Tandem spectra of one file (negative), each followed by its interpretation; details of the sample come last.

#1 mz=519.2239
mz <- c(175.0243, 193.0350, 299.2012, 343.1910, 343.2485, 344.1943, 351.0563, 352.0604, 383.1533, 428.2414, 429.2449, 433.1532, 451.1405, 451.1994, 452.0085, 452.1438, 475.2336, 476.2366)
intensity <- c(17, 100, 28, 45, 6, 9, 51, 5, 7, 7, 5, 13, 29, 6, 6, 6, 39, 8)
Best ion formula, uncertain: C27H35O10-. Energy setting: 35.
Peak assignments: 475.2336: C26H35O8- (loss of CO2); 343.1910: C21H27O4- (loss of C6H8O6); 299.2012: C20H27O2-; 193.0350: C6H9O7-; 175.0243: C6H7O6-
Ranked candidates for C27H36O10 [M-H]-: CCCCCc1cc(O)c2c(c1)OC(C)(C)C1CCC(C(=O)OC3OC(C(=O)O)C(O)C(O)C3O)=CC21 37%; none of these 63%

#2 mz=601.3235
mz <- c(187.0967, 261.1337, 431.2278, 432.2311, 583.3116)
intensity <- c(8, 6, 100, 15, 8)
Best ion formula, uncertain: C30H49O12-. Energy setting: 35.
Peak assignments: 583.3116: C30H47O11- (loss of H2O); 431.2278: C21H35O9- (loss of C9H14O3); 261.1337: C12H21O6-; 187.0967: C9H15O4-

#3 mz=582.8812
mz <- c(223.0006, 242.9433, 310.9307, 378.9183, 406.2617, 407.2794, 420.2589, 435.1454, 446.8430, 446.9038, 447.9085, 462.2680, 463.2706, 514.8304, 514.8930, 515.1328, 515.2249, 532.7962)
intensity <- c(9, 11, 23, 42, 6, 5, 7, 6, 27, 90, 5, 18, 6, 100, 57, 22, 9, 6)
Reads as inorganic or metal-containing ion. Energy setting: 35.

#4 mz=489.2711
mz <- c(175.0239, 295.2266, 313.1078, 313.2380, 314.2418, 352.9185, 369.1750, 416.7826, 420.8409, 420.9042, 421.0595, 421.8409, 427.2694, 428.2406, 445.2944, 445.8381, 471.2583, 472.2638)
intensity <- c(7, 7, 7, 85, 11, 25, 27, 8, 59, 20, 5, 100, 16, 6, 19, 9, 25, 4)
C24H41O10-; most likely C24H42O10 as [M-H]-. No structure assigned. Much of the strong signal is not assigned to this ion. Energy setting: 35.

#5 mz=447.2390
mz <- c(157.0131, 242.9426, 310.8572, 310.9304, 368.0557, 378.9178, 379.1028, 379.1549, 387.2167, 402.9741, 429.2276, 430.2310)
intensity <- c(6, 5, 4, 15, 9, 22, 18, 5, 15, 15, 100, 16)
Best ion formula, uncertain: C25H35O7-. Energy setting: 35.
Peak assignments: 429.2276: C25H33O6- (loss of H2O); 387.2167: C23H31O5- (loss of C2H4O2)

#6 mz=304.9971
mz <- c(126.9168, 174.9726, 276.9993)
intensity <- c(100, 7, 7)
Reads as inorganic or metal-containing ion. Energy setting: 35.

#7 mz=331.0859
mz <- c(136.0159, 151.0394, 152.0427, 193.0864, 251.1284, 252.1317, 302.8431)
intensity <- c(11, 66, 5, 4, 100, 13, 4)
C14H19O7S-; most likely C14H20O7S as [M-H]-. No structure assigned. Energy setting: 35.
Peak assignments: 251.1284: C14H19O4- (loss of SO3); 193.0864: C11H13O3- (loss of C3H6O4S); 151.0394: C8H7O3- (loss of C6H12O4S); 136.0159: C7H4O3-•

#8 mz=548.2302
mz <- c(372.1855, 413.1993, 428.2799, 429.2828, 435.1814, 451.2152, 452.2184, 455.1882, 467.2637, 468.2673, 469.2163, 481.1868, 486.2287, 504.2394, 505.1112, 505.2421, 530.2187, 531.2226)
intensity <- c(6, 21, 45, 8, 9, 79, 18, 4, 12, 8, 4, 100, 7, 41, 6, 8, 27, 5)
Best ion formula, uncertain: C26H39NNaO8S-. This ion alone may not settle the call. Energy setting: 35.
Peak assignments: 530.2187: C26H37NNaO7S- (loss of H2O); 504.2394: C25H39NNaO6S- (loss of CO2); 486.2287: C25H37NNaO5S- (loss of CH2O3); 481.1868: C22H34NaO8S- (loss of C4H5N); 467.2637: C25H39O8- (loss of CNNaS); 435.1814: C21H32NaO6S- (loss of C5H7NO2); 428.2799: C24H39NNaO4- (loss of C2O4S); 372.1855: C18H30NO5S- (loss of C8H9NaO3)
